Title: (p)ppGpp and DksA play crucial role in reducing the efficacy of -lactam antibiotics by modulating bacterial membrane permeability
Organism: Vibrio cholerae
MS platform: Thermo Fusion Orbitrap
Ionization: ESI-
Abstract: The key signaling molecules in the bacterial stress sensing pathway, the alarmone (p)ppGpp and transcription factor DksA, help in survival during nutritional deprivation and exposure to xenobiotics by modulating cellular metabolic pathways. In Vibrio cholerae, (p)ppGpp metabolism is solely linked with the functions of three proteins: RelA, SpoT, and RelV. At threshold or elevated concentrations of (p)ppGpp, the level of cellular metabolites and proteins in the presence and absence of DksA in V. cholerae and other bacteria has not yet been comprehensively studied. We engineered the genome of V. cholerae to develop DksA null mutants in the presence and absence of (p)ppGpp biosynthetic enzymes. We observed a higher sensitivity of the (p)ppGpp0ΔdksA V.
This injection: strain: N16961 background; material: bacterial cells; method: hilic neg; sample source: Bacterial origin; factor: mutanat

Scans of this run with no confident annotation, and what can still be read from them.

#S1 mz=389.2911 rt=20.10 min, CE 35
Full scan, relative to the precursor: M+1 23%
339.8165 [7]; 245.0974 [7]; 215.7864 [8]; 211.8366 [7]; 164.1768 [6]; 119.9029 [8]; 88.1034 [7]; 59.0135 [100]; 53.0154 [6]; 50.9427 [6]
Tentative composition C21H41O6-.
Peak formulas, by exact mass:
- m/z 59.0135 C2H3O2-

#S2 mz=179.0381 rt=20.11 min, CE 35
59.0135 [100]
Likely formula C6H12O4S ([M-H]-, ion C6H11O4S-). This scan alone may not settle the call.
Peak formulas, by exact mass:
- m/z 59.0135 C2H3O2-

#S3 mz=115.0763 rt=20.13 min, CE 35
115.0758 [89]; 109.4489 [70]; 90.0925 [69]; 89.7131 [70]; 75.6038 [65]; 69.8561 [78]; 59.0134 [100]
Tentative composition C6H11O2-. This scan alone may not settle the call. Much of the strong signal is not assigned to this ion. The spectrum may be mixed.

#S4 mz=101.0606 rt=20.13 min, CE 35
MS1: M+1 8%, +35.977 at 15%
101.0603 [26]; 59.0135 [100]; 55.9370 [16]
Tentative composition C5H9O2-. This scan alone may not settle the call.
Peak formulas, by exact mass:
- m/z 59.0135 C2H3O2- (loss of C3H6)
- m/z 101.0603 C5H9O2- precursor

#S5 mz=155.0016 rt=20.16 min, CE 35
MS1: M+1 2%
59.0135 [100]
Tentative composition C3H7O5S-. This spectrum alone may not be enough to confirm it.
Candidates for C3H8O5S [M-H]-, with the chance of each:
- 0.45 LLQ, O=S(=O)(O)CC(O)CO
- 0.03 2,2-dihydroxypropane-1-sulfonic acid, CC(O)(O)CS(=O)(=O)O
- 0.52 none of these
Peak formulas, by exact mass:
- m/z 59.0135 C2H3O2- (loss of CH4O3S)

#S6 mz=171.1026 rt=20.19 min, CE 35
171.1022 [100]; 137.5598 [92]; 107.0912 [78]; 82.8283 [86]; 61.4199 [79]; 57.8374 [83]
Tentative composition C9H15O3-. This scan alone may not settle the call. Much of the strong signal is not assigned to this ion.

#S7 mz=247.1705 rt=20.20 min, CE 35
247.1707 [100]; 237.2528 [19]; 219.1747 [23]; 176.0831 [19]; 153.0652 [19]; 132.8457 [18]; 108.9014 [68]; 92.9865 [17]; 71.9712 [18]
Tentative composition C16H23O2-. Much of the strong signal is not assigned to this ion. The spectrum may be mixed.

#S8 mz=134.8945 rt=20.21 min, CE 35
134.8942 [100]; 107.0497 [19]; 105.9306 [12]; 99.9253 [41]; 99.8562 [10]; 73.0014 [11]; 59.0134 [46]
Formula: undetermined. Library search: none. The spectrum may be mixed.

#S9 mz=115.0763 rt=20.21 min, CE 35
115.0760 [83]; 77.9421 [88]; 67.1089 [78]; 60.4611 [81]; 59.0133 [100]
Composition C6H11O2-; not identified further. This scan alone may not settle the call. Much of the strong signal is not assigned to this ion. The spectrum may be mixed.

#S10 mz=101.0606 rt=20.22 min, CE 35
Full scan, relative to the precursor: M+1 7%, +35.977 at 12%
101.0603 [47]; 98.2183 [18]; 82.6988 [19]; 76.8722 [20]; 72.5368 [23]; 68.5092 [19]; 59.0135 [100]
Likely formula C5H10O2 ([M-H]-, ion C5H9O2-). This scan alone may not settle the call.
Peak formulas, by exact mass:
- m/z 59.0135 C2H3O2- (loss of C3H6)
- m/z 101.0603 C5H9O2- precursor

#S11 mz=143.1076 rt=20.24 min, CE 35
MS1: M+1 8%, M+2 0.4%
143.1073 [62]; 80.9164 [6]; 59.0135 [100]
Likely formula C8H16O2 ([M-H]-, ion C8H15O2-).
Candidates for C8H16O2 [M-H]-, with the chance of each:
- 0.27 octanoate, CCCCCCCC(=O)O
- 0.06 Hexyl acetate, CCCCCCOC(C)=O
- 0.67 none of these
Peak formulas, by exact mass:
- m/z 59.0135 C2H3O2- (loss of C6H12)
- m/z 143.1073 C8H15O2- precursor

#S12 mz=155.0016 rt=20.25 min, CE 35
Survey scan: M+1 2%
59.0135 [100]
Tentative composition C3H7O5S-. This spectrum alone may not be enough to confirm it.
Candidates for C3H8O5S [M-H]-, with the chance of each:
- 0.45 LLQ, O=S(=O)(O)CC(O)CO
- 0.03 2,2-dihydroxypropane-1-sulfonic acid, CC(O)(O)CS(=O)(=O)O
- 0.52 none of these
Peak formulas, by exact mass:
- m/z 59.0135 C2H3O2- (loss of CH4O3S)

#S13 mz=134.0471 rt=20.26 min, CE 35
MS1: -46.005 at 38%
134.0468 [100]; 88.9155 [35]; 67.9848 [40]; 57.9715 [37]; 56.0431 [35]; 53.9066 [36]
Composition C5H4N5-; not identified further. This scan alone may not settle the call. Much of the strong signal is not assigned to this ion.

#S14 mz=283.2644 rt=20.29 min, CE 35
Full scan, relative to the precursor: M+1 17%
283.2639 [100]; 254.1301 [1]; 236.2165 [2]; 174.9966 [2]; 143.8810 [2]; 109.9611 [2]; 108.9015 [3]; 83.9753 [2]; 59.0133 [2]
Composition C18H35O2-; not identified further.

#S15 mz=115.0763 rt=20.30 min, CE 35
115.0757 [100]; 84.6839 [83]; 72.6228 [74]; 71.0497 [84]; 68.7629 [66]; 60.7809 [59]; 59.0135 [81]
Likely formula C6H12O2 ([M-H]-, ion C6H11O2-). Much of the strong signal is not assigned to this ion. The spectrum may be mixed.

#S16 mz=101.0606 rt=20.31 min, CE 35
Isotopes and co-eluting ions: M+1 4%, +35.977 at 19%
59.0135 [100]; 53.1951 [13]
Likely formula C5H10O2 ([M-H]-, ion C5H9O2-). This scan alone may not settle the call.
Peak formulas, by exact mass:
- m/z 59.0135 C2H3O2- (loss of C3H6)
